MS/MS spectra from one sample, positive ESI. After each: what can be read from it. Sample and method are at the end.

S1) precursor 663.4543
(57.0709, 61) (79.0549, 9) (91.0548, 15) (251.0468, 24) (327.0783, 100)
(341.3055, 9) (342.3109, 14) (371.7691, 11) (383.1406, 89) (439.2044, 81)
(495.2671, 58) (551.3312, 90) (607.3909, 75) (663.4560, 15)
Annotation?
Best ion formula, uncertain: C42H64O4P+. This spectrum alone may not be enough to confirm it. RT = 12.7 min Energy setting: 40.

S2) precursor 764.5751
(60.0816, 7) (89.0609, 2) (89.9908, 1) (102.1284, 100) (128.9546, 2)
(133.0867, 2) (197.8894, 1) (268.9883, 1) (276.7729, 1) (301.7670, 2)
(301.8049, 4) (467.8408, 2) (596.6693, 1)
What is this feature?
Low-mass fragments fit 102.1284 C6H16N+, 60.0816 C3H10N+. RT = 12.7 min Energy setting: 40.

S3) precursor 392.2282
(62.9830, 1) (69.0344, 10)(C4H5O+) (113.0603, 100)(C6H9O2+) (128.9543, 1) (149.0233, 4)(C8H5O3+)
(150.0278, 2)
Best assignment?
[M+NH4]+ of C18H30O8; best candidate, uncertain: C=C(C)C(=O)OCCOCCOCCOCCOCCOC(=O)C(=C)C. RT = 12.7 min Energy setting: 40.
Structure candidates for C18H30O8 [M+NH4]+, most likely first: C=C(C)C(=O)OCCOCCOCCOCCOCCOC(=O)C(=C)C 68% | something else 32%

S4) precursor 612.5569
(57.0710, 36)(C4H9+) (67.0552, 39)(C5H7+) (69.0709, 39)(C5H9+) (71.0868, 32)(C5H11+) (81.0711, 33)(C6H9+)
(83.0867, 33)(C6H11+) (93.0706, 24)(C7H9+) (144.1777, 26) (198.1829, 23) (313.2750, 50)(C19H37O3+)
(339.2923, 42)(C21H39O3+) (450.7928, 26) (577.5192, 100)
Annotation?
Ion formula C37H74NO5+; adduct and structure open. RT = 12.8 min Energy setting: 40.

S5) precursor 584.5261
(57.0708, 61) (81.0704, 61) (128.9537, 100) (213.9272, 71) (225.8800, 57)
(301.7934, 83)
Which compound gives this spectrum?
Reads as inorganic or metal-containing ion. RT = 12.8 min Energy setting: 40.

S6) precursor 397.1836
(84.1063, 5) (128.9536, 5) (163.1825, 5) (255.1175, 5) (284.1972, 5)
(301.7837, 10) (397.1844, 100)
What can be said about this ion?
Ion formula C18H30NaO8+; adduct and structure open. Another ion of the same compound would help confirm this. RT = 12.8 min Energy setting: 40.

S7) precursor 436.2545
(69.0344, 11)(C4H5O+) (113.0603, 100)(C6H9O2+) (138.0316, 2) (160.0040, 2) (164.9208, 13)
(232.9072, 4)
What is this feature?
C20H38NO9+; most likely C20H34O9 as [M+NH4]+. No structure assigned. A better scan would help confirm this. RT = 12.8 min Energy setting: 40.
Structure candidates for C20H34O9 [M+NH4]+, most likely first: C=C(C)C(=O)OCCOCCOCCOCCOCCOCCOC(=O)C(=C)C 44% | something else 56%

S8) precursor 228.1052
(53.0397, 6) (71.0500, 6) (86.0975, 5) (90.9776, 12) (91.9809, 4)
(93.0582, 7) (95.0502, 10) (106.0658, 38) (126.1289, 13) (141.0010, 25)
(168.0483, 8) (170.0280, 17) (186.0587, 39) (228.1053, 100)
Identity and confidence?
Reads as metal adduct ion. RT = 12.8 min Energy setting: 40.

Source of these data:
Mass spectrometer: Thermo Q Exactive HF hybrid Orbitrap
Run type: blank
Project: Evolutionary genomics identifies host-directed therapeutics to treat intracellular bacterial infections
